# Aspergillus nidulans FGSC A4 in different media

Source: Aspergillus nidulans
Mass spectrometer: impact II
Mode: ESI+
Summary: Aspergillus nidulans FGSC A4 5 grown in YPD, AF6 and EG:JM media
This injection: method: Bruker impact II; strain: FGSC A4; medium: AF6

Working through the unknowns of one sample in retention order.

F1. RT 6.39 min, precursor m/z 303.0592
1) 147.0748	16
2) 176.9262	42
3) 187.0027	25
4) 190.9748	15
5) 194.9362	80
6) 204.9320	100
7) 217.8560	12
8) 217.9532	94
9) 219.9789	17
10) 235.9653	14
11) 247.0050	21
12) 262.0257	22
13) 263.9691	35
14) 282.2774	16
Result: Reads as inorganic or metal-containing ion. This scan alone may not settle the call.

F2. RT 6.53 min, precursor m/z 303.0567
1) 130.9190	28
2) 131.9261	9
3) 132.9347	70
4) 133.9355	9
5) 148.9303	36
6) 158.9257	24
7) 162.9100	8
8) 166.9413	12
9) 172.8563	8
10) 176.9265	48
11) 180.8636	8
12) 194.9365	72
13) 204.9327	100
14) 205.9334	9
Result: Reads as inorganic or metal-containing ion.

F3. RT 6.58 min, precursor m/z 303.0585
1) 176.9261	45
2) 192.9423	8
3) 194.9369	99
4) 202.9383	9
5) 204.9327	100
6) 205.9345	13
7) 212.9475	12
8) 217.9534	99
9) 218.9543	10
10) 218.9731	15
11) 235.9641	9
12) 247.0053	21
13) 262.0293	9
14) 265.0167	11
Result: Reads as inorganic or metal-containing ion.

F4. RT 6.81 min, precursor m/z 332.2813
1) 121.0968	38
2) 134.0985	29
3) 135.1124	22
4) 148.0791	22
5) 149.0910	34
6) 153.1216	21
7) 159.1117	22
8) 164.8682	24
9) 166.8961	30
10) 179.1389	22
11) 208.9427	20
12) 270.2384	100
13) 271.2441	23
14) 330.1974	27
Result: Tentative composition C18H38NO4+. This scan alone may not settle the call. Much of the strong signal is not assigned to this ion.

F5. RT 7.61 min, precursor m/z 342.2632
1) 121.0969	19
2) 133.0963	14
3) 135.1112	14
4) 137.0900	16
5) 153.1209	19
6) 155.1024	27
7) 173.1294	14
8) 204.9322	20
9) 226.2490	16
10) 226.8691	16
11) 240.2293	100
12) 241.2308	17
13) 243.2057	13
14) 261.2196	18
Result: Tentative composition C19H36NO4+. Much of the strong signal is not assigned to this ion.

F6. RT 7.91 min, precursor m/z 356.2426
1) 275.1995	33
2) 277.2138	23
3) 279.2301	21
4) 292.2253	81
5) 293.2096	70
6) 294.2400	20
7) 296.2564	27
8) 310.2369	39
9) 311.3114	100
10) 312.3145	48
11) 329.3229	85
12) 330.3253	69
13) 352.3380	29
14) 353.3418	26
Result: Tentative composition C19H34NO5+. This scan alone may not settle the call. Much of the strong signal is not assigned to this ion.

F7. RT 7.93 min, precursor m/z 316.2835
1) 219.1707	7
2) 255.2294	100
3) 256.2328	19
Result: Tentative composition C18H38NO3+.

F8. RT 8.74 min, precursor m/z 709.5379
1) 320.2550	11 C18H35NNaO2+
2) 366.2609	100 C19H37NNaO4+
3) 367.2644	21
Result: Tentative composition C38H74N2NaO8+.

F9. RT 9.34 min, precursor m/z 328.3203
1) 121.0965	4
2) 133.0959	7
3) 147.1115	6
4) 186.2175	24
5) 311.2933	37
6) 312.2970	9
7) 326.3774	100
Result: Tentative composition C20H42NO2+. Much of the strong signal is not assigned to this ion.

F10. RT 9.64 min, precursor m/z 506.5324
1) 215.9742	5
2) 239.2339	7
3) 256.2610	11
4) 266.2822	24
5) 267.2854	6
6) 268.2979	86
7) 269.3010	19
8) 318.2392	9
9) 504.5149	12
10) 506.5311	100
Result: Tentative composition C34H68NO+.

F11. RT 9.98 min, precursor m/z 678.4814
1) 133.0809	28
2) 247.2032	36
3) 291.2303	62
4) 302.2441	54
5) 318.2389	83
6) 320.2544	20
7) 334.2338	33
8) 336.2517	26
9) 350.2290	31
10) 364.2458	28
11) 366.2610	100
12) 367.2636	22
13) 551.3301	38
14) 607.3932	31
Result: Tentative composition C35H68NO11+.

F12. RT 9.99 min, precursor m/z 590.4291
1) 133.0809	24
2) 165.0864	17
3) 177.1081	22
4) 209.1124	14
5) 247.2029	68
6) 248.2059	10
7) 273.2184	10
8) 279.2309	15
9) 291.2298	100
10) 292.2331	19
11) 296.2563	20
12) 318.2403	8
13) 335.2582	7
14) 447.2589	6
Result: Composition C31H60NO9+; not identified further. Much of the strong signal is not assigned to this ion.

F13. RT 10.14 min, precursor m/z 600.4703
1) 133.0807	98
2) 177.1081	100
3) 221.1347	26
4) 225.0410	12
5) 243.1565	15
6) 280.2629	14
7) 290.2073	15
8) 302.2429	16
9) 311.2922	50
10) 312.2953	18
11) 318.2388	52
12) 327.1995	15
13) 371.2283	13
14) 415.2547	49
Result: Tentative composition C30H66NO10+.

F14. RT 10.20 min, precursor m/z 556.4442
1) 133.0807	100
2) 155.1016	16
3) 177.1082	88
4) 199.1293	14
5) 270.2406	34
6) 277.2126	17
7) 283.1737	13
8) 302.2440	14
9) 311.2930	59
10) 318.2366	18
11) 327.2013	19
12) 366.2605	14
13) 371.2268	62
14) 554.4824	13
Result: Ion C28H62NO9+, likely [M+NH4]+ of C28H58O9; structure open. Much of the strong signal is not assigned to this ion.

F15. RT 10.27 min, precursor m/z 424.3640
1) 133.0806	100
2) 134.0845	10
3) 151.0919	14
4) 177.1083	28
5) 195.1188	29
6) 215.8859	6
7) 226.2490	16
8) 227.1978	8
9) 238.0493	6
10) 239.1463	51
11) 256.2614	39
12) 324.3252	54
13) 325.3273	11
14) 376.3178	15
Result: Tentative composition C22H50NO6+.
